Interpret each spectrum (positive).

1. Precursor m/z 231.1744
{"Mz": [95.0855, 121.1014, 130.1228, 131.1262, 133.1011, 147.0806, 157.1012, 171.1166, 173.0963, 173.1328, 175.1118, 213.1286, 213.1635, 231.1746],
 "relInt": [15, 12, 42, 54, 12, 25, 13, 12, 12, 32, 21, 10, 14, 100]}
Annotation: The ion is C16H23O+. (p = 1.00). Observed at 496 s.
Assigned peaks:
  231.1746 C16H23O+ (precursor)
  213.1635 C16H21+
  175.1118 C12H15O+
  173.1328 C13H17+
  173.0963 C12H13O+
  171.1166 C13H15+
  157.1012 C12H13+
  147.0806 C10H11O+
  133.1011 C10H13+
  121.1014 C9H13+
  95.0855 C7H11+

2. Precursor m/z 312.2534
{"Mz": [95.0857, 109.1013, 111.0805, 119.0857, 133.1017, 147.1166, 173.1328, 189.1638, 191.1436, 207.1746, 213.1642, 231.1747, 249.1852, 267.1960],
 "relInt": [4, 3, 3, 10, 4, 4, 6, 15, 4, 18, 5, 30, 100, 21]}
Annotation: Ion C18H34NO3+, likely [M+NH4]+ of C18H30O3; structure open. (p = 0.87). Observed at 497 s.
Assigned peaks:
  267.1960 C16H27O3+
  249.1852 C16H25O2+
  231.1747 C16H23O+
  213.1642 C16H21+
  207.1746 C14H23O+
  133.1017 C10H13+
  119.0857 C9H11+

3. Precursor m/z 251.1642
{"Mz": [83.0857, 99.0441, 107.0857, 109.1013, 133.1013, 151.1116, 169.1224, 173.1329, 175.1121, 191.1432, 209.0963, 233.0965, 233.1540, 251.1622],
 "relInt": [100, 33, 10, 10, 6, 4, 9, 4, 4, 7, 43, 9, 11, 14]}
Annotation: Ion C15H23O3+, likely [M+H]+ of C15H22O3; structure open. (p = 0.82). Observed at 498 s.
Assigned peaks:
  251.1622 C15H23O3+ (precursor)
  233.1540 C15H21O2+
  191.1432 C13H19O+
  175.1121 C12H15O+
  169.1224 C10H17O2+
  151.1116 C10H15O+
  133.1013 C10H13+
  109.1013 C8H13+
  107.0857 C8H11+
  99.0441 C5H7O2+
  83.0857 C6H11+

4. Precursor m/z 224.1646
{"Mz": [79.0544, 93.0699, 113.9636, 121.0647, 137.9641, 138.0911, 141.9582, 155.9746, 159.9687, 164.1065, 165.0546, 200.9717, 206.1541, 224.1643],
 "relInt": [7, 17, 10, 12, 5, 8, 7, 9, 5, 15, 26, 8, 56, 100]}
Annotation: Ion C13H22NO2+, likely [M+H]+ of C13H21NO2; structure open. (p = 0.88). Observed at 502 s.
Assigned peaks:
  224.1643 C13H22NO2+ (precursor)
  206.1541 C13H20NO+
  164.1065 C10H14NO+
  138.0911 C8H12NO+
  121.0647 C8H9O+
  93.0699 C7H9+
  79.0544 C6H7+

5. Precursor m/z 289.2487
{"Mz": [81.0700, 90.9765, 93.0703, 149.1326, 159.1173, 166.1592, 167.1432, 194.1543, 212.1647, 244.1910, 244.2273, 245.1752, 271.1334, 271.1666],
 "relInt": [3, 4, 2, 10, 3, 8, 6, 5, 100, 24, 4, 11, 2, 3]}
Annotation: Tentative composition C15H33N2O3+. (p = 0.76). Observed at 504 s.
Assigned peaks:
  244.1910 C13H26NO3+
  212.1647 C12H22NO2+
  194.1543 C12H20NO+
  149.1326 C11H17+

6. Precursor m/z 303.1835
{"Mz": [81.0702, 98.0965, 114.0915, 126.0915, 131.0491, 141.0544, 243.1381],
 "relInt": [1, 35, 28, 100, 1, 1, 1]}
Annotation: Small ions: 126.0915 C7H12NO+, 114.0915 C6H12NO+, 98.0965 C6H12N+. Observed at 507 s.

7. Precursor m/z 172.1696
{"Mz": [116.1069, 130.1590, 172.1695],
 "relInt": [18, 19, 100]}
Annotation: Ion C10H22NO+, likely [M+H]+ of C10H21NO; structure open. Class: Carboxylic acids and derivatives. (p = 0.99). Observed at 509 s.
Possible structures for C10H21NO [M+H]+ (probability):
  39% N,N-Dibutylacetamide, CCCCN(CCCC)C(C)=O
  61% something else
Assigned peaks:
  172.1695 C10H22NO+ (precursor)
  130.1590 C8H20N+
  116.1069 C6H14NO+

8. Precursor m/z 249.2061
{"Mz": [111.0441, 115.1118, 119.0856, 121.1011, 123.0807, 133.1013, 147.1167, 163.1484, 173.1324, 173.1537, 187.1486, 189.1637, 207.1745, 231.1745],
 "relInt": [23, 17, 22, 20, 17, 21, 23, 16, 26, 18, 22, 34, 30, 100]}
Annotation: Tentative composition C13H29O4+. This scan alone may not settle the call. Observed at 510 s.

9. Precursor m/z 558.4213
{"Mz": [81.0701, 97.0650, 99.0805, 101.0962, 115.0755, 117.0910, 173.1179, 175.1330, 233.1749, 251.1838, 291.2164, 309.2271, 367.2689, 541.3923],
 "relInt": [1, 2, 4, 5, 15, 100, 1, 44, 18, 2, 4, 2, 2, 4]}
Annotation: Tentatively PPG (9), CC(O)COC(C)COC(C)COC(C)COC(C)COC(C)COC(C)COC(C)COC(C)CO (C27H56O10, [M+NH4]+). Class: Organooxygen compounds. (p = 0.67). Observed at 514 s.
Possible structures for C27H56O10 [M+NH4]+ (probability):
  67% PPG (9), CC(O)COC(C)COC(C)COC(C)COC(C)COC(C)COC(C)COC(C)COC(C)CO
  33% something else
Assigned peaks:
  233.1749 C12H25O4+
  175.1330 C9H19O3+
  117.0910 C6H13O2+
  115.0755 C6H11O2+
  101.0962 C6H13O+
  99.0805 C6H11O+

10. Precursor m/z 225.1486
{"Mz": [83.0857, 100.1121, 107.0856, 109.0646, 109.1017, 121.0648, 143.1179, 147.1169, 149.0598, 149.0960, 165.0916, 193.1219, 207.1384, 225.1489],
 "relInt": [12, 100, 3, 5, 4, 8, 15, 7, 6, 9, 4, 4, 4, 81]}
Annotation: Ion C13H21O3+, likely [M+H]+ of C13H20O3; structure open. Observed at 517 s.

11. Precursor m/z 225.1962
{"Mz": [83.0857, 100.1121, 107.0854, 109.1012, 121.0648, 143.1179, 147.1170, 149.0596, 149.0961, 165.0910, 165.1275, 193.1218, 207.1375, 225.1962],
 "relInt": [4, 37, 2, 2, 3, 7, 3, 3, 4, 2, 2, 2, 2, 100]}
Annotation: Tentatively Dicyclohexylurea, O=C(NC1CCCCC1)NC1CCCCC1 (C13H24N2O, [M+H]+). (p = 0.70). Observed at 517 s.
Possible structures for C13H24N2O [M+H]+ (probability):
  70% Dicyclohexylurea, O=C(NC1CCCCC1)NC1CCCCC1
  30% something else
Assigned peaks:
  225.1962 C13H25N2O+ (precursor)
  165.1275 C11H17O+
  147.1170 C11H15+
  143.1179 C7H15N2O+
  121.0648 C8H9O+
  109.1012 C8H13+
  107.0854 C8H11+
  100.1121 C6H14N+
  83.0857 C6H11+

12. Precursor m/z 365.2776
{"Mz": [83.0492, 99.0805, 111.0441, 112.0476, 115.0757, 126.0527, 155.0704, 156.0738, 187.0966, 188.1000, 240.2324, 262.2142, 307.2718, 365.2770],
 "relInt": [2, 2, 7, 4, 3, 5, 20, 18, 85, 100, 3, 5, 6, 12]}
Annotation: Tentative composition C19H38N2NaO3+. This scan alone may not settle the call. Some main peaks are unassigned, so the spectrum may be mixed. Observed at 518 s.

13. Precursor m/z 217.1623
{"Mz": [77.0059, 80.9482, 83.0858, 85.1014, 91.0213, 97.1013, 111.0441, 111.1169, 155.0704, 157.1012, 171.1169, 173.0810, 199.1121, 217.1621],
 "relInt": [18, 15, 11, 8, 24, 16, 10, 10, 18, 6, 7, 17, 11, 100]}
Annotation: Tentative composition C12H25OS+. This spectrum alone may not be enough to confirm it. Observed at 521 s.

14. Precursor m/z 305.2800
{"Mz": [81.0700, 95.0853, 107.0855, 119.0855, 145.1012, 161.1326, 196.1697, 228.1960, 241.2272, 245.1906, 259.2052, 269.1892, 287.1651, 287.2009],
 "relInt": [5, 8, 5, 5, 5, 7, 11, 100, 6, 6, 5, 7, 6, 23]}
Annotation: Formula candidates: C16H37N2O3+ (score 0.14, explains 61%). Small ions: 95.0853 C7H11+, 81.0700 C6H9+. Observed at 521 s.

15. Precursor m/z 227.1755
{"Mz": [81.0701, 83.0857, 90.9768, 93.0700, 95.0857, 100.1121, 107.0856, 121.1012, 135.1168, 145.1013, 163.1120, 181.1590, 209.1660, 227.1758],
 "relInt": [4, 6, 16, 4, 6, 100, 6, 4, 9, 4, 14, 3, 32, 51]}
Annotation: Tentatively 1,8-diazacyclotetradecane-2,7-dione, O=C1CCCCC(=O)NCCCCCCN1 (C12H22N2O2, [M+H]+). (p = 0.61). Observed at 523 s.
Possible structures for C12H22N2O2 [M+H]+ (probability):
  61% 1,8-diazacyclotetradecane-2,7-dione, O=C1CCCCC(=O)NCCCCCCN1
  39% something else
Assigned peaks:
  227.1758 C12H23N2O2+ (precursor)
  163.1120 C11H15O+
  145.1013 C11H13+
  135.1168 C10H15+
  121.1012 C9H13+
  107.0856 C8H11+
  100.1121 C6H14N+
  95.0857 C7H11+
  93.0700 C7H9+
  83.0857 C6H11+
  81.0701 C6H9+

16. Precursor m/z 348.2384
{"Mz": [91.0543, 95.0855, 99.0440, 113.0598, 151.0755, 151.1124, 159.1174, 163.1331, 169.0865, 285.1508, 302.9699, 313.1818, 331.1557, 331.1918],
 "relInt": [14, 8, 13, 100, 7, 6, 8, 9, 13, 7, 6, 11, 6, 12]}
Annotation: Ion C17H34NO6+, likely [M+NH4]+ of C17H30O6; structure open. This scan alone may not settle the call. (p = 0.91). Observed at 524 s.
Assigned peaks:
  169.0865 C9H13O3+
  163.1331 C8H19O3+
  159.1174 C12H15+
  151.1124 C10H15O+
  151.0755 C9H11O2+
  113.0598 C6H9O2+
  99.0440 C5H7O2+
  95.0855 C7H11+
  91.0543 C7H7+

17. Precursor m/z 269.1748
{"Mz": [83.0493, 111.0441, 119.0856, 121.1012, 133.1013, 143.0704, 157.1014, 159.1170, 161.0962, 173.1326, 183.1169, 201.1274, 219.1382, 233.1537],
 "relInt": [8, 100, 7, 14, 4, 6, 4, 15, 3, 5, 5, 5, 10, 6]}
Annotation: Ion C15H25O4+, likely [M+H]+ of C15H24O4; structure open. (p = 0.75). Observed at 526 s.
Assigned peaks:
  233.1537 C15H21O2+
  219.1382 C14H19O2+
  201.1274 C14H17O+
  183.1169 C14H15+
  173.1326 C13H17+
  159.1170 C12H15+
  157.1014 C12H13+
  143.0704 C7H11O3+
  121.1012 C9H13+
  119.0856 C9H11+
  111.0441 C6H7O2+
  83.0493 C5H7O+

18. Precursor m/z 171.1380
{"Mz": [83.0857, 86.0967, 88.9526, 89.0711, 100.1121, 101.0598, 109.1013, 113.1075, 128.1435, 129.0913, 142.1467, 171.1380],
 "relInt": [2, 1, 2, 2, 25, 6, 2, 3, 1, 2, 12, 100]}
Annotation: Ion C10H19O2+, likely [M+H]+ of C10H18O2; structure open. Observed at 528 s.

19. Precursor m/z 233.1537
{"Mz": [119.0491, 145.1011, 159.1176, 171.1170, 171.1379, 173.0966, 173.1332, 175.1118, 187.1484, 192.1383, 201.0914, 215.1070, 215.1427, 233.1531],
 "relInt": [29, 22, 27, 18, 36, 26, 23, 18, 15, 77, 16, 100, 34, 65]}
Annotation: The ion is C15H21O2+. Observed at 530 s.

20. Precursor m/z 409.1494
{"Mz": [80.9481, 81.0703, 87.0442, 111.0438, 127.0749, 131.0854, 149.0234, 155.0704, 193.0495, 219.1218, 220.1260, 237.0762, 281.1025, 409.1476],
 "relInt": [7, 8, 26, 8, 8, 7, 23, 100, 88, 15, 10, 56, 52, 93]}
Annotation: [M+H]+ of C20H24O9; a weak lead is O=C1CCCCC(=O)OCCOC(=O)c2ccccc2C(=O)OCCOCCO1 or something close to it. Class: Carboxylic acids and derivatives. (p = 0.51). Observed at 531 s.
Possible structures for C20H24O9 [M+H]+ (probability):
  13% O=C1CCCCC(=O)OCCOC(=O)c2ccccc2C(=O)OCCOCCO1
  11% O=C1CCCCC(=O)OCCOC(=O)c2cccc(c2)C(=O)OCCOCCO1
  76% something else
Assigned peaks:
  409.1476 C20H25O9+ (precursor)
  281.1025 C14H17O6+
  237.0762 C12H13O5+
  193.0495 C10H9O4+
  155.0704 C8H11O3+
  149.0234 C8H5O3+
  131.0854 C10H11+
  127.0749 C7H11O2+
  111.0438 C6H7O2+
  87.0442 C4H7O2+
  81.0703 C6H9+

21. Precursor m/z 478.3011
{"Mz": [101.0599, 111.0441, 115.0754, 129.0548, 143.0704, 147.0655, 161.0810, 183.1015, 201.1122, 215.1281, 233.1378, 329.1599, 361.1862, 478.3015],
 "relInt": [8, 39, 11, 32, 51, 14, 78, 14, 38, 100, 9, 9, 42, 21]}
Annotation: Ion C23H44NO9+, likely [M+NH4]+ of C23H40O9; structure open. (p = 0.89). Observed at 531 s.
Assigned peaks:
  478.3015 C23H44NO9+ (precursor)
  361.1862 C17H29O8+
  233.1378 C11H21O5+
  215.1281 C11H19O4+
  201.1122 C10H17O4+
  183.1015 C10H15O3+
  161.0810 C7H13O4+
  147.0655 C6H11O4+
  143.0704 C7H11O3+
  129.0548 C6H9O3+
  115.0754 C6H11O2+
  111.0441 C6H7O2+
  101.0599 C5H9O2+

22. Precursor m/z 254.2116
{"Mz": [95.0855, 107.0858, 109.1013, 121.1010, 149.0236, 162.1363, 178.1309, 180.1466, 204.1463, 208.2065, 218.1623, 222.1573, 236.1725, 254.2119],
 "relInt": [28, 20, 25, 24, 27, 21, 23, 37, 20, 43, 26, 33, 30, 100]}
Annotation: Tentative composition C15H28NO2+. Observed at 535 s.

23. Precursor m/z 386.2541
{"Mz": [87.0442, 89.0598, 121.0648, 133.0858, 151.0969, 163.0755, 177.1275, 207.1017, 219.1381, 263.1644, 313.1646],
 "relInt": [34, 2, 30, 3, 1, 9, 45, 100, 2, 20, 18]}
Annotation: Likely Cc1cc(CCC(=O)OCCOCCOCCO)cc(C(C)(C)C)c1O (C20H32O6, [M+NH4]+). Class: Benzene and substituted derivatives. (p = 0.80). Observed at 536 s.
Possible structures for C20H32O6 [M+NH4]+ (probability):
  80% Cc1cc(CCC(=O)OCCOCCOCCO)cc(C(C)(C)C)c1O
  20% something else
Assigned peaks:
  313.1646 C16H25O6+
  207.1017 C12H15O3+
  177.1275 C12H17O+
  163.0755 C10H11O2+
  121.0648 C8H9O+
  87.0442 C4H7O2+

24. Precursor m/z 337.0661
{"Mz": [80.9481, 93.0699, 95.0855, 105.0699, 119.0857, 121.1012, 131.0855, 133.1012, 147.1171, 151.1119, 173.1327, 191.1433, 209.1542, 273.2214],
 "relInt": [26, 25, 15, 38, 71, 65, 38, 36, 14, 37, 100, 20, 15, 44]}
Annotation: Small ions: 133.1012 C10H13+, 131.0855 C10H11+, 121.1012 C9H13+, 119.0857 C9H11+, 105.0699 C8H9+, 95.0855 C7H11+, 93.0699 C7H9+. Observed at 536 s.

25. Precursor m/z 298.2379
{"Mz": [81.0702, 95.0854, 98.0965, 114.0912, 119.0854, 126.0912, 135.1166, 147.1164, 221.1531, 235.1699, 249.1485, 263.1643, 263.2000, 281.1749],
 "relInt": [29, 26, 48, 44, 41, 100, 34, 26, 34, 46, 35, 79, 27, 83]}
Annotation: Tentative composition C17H32NO3+. (p = 0.69). Observed at 537 s.
Possible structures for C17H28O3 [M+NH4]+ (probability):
  6% Bipolenin B, CC(=O)OCC1=CC2C(CCO)C1(C)CCCC2(C)C
  4% 10,11-Epoxy-7-ethyl-3,11-dimethyl-2,6-tridecadienoate, CCC(=CCCC(C)=CC(=O)O)CCC1OC1(C)CC
  3% CC(=O)OC1C=C(C)C2(CCC(C(C)(C)O)C2)C(C)C1
  87% something else
Assigned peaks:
  263.2000 C17H27O2+
  235.1699 C15H23O2+
  221.1531 C14H21O2+
  147.1164 C11H15+
  135.1166 C10H15+
  126.0912 C7H12NO+
  119.0854 C9H11+
  114.0912 C6H12NO+
  98.0965 C6H12N+
  95.0854 C7H11+
  81.0702 C6H9+

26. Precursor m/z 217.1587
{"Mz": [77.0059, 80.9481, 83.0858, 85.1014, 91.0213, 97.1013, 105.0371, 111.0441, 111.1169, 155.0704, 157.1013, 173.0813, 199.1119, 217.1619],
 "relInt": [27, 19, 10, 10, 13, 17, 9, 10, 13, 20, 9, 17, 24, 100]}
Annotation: Small ions: 157.1013 C12H13+, 111.1169 C8H15+, 97.1013 C7H13+, 85.1014 C6H13+, 83.0858 C6H11+. Observed at 538 s.

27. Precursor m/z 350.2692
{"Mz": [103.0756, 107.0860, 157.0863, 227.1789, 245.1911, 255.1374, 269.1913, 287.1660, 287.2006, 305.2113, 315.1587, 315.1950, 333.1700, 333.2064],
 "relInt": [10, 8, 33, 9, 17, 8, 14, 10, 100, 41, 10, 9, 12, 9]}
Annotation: Ion C21H36NO3+, likely [M+NH4]+ of C21H32O3; structure open. (p = 0.76). Observed at 542 s.
Assigned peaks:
  305.2113 C19H29O3+
  287.2006 C19H27O2+
  245.1911 C17H25O+
  157.0863 C8H13O3+
  107.0860 C8H11+
  103.0756 C5H11O2+

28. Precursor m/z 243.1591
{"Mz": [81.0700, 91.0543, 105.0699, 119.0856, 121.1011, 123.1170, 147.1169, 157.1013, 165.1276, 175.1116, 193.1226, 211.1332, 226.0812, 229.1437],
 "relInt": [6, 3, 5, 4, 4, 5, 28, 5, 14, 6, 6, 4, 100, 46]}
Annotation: Ion C13H23O4+, likely [M+H]+ of C13H22O4; structure open. Observed at 544 s.

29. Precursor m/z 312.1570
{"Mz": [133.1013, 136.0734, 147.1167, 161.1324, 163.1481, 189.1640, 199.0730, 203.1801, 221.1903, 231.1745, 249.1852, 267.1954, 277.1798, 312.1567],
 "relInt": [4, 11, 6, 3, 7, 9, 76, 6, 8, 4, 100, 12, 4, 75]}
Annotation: Tentative composition C17H23NNaO3+. Observed at 547 s.

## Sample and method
Source given for the study: environmental samples
Mass spectrometer: Q Exactive
Material: reef water dissolved organic matter
Setting: coral reef
Data set: Moorea2021 Diel PearlJam Recharge
